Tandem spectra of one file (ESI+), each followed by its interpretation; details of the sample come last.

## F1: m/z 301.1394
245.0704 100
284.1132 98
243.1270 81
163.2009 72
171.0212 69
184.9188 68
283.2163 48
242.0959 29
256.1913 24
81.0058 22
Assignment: Best ion formula, uncertain: C16H22NaO4+. A better scan would help confirm this. Elutes at 1899 s.

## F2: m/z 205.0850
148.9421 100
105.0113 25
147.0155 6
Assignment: Best ion formula, uncertain: C12H13O3+. A better scan would help confirm this. Some main peaks are unassigned, so the spectrum may be mixed. Elutes at 1905 s.

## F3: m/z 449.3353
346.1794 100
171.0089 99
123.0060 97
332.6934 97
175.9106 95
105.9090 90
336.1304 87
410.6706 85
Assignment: Best ion formula, uncertain: C26H45N2O4+. A better scan would help confirm this. Elutes at 1906 s.

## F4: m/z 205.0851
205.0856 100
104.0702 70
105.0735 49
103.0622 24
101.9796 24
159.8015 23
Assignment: Best ion formula, uncertain: C12H13O3+. A better scan would help confirm this. Elutes at 1912 s.

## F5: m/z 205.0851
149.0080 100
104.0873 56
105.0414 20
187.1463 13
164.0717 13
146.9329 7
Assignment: Ion formula C12H13O3+; adduct and structure open. A better scan would help confirm this. Some main peaks are unassigned, so the spectrum may be mixed. Elutes at 1913 s.

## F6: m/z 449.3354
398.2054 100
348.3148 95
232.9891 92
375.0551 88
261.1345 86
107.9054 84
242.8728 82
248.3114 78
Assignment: Best ion formula, uncertain: C26H45N2O4+. A better scan would help confirm this. Elutes at 1916 s.

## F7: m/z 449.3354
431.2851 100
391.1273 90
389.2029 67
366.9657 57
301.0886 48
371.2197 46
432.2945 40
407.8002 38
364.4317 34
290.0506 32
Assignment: Best ion formula, uncertain: C26H45N2O4+. A better scan would help confirm this. Some main peaks are unassigned, so the spectrum may be mixed. Elutes at 1917 s.

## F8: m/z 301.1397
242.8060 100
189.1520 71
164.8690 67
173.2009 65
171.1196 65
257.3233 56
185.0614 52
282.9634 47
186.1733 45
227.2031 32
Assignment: Best ion formula, uncertain: C16H22NaO4+. A better scan would help confirm this. Elutes at 1919 s.

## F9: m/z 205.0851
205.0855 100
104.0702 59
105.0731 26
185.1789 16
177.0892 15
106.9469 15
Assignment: Best ion formula, uncertain: C12H13O3+. A better scan would help confirm this. Elutes at 1924 s.

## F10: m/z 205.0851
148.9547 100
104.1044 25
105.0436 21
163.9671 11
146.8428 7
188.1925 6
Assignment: Best ion formula, uncertain: C12H13O3+. A better scan would help confirm this. Some main peaks are unassigned, so the spectrum may be mixed. Elutes at 1924 s.

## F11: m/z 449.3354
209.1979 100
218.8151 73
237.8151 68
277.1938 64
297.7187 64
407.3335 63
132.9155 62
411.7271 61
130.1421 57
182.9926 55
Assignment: Best ion formula, uncertain: C26H45N2O4+. A better scan would help confirm this. Elutes at 1926 s.

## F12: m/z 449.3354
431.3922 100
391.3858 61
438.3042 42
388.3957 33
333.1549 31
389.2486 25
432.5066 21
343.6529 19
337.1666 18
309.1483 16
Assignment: Best ion formula, uncertain: C26H45N2O4+. A better scan would help confirm this. Some main peaks are unassigned, so the spectrum may be mixed. Elutes at 1927 s.

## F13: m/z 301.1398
245.1500 100 C14H22NaO2+
240.1165 33
179.0127 19
258.0142 14
242.2438 13
165.0088 9
259.2490 9
189.0338 8
260.2693 8
187.1420 6
Assignment: Best ion formula, uncertain: C16H22NaO4+. A better scan would help confirm this. Confidence 0.69. Elutes at 1929 s.
Structure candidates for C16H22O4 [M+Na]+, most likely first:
Dibutyl phthalate, CCCCOC(=O)c1ccccc1C(=O)OCCCC: 15%
none of these: 85%

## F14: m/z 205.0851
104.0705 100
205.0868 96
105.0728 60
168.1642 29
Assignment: Best ion formula, uncertain: C12H13O3+. A better scan would help confirm this. Elutes at 1932 s.

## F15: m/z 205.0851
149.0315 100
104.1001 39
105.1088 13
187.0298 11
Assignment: Best ion formula, uncertain: C12H13O3+. A better scan would help confirm this. Some main peaks are unassigned, so the spectrum may be mixed. Elutes at 1933 s.

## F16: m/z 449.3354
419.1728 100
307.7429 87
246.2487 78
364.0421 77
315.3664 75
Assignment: Best ion formula, uncertain: C26H45N2O4+. A better scan would help confirm this. Elutes at 1936 s.

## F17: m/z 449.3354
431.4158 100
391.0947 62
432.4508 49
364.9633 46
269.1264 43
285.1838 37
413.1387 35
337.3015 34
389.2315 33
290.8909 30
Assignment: Best ion formula, uncertain: C26H45N2O4+. A better scan would help confirm this. Some main peaks are unassigned, so the spectrum may be mixed. Elutes at 1937 s.

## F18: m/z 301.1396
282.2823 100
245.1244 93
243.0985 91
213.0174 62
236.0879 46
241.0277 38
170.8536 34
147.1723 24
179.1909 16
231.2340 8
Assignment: Best ion formula, uncertain: C16H22NaO4+. A better scan would help confirm this. Elutes at 1938 s.

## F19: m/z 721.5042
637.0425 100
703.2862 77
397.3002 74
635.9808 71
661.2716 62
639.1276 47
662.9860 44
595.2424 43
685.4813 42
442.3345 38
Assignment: Losses from the precursor: 2 H2O to 685.4813. No formula scored well. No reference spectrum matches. Elutes at 1943 s.

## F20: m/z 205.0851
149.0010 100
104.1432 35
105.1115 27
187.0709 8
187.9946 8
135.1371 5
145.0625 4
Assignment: Best ion formula, uncertain: C12H13O3+. Some main peaks are unassigned, so the spectrum may be mixed. Elutes at 1944 s.

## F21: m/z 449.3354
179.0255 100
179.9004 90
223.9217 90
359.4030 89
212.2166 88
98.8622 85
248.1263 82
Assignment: Best ion formula, uncertain: C26H45N2O4+. A better scan would help confirm this. Elutes at 1945 s.

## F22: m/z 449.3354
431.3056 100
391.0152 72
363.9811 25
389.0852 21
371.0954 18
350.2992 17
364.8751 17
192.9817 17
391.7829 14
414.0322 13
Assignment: Best ion formula, uncertain: C26H45N2O4+. A better scan would help confirm this. Elutes at 1946 s.

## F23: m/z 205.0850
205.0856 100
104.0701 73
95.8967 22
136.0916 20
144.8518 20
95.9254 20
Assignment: Best ion formula, uncertain: C12H13O3+. A better scan would help confirm this. Elutes at 1951 s.

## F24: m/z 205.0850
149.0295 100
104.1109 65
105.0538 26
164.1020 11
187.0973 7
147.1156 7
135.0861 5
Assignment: Best ion formula, uncertain: C12H13O3+. A better scan would help confirm this. Some main peaks are unassigned, so the spectrum may be mixed. Elutes at 1952 s.

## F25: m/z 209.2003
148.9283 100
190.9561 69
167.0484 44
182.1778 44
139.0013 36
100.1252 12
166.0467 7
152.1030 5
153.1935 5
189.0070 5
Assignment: Likely siloxane background ion. A better scan would help confirm this. Confidence 0.93. Elutes at 1955 s.

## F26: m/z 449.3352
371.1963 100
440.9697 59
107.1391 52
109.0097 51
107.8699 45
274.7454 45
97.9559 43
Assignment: Best ion formula, uncertain: C26H45N2O4+. A better scan would help confirm this. Elutes at 1955 s.

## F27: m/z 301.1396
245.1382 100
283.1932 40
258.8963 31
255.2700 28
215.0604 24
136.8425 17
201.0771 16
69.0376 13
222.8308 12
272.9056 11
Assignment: Best ion formula, uncertain: C16H22NaO4+. A better scan would help confirm this. Elutes at 1958 s.

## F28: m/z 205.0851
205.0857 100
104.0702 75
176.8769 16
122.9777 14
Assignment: Best ion formula, uncertain: C12H13O3+. A better scan would help confirm this. Elutes at 1963 s.

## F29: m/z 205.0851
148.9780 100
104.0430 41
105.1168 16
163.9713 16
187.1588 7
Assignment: Best ion formula, uncertain: C12H13O3+. A better scan would help confirm this. Some main peaks are unassigned, so the spectrum may be mixed. Elutes at 1963 s.

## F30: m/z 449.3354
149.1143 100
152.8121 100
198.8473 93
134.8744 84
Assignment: Best ion formula, uncertain: C26H45N2O4+. A better scan would help confirm this. Elutes at 1965 s.

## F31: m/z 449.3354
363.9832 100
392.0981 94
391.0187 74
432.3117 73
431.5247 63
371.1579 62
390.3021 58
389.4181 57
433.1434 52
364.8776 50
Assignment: Best ion formula, uncertain: C26H45N2O4+. A better scan would help confirm this. Some main peaks are unassigned, so the spectrum may be mixed. Elutes at 1966 s.

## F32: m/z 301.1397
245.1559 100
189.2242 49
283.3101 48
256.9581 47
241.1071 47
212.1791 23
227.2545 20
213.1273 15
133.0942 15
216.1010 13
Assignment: Best ion formula, uncertain: C16H22NaO4+. A better scan would help confirm this. Elutes at 1967 s.

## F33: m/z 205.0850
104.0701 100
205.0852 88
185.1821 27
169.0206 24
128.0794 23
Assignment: Best ion formula, uncertain: C12H13O3+. A better scan would help confirm this. Elutes at 1972 s.

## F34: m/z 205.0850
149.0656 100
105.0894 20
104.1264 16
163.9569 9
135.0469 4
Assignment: Best ion formula, uncertain: C12H13O3+. A better scan would help confirm this. Some main peaks are unassigned, so the spectrum may be mixed. Elutes at 1973 s.

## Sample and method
Instrument: LTQ Velos ETD
Sample: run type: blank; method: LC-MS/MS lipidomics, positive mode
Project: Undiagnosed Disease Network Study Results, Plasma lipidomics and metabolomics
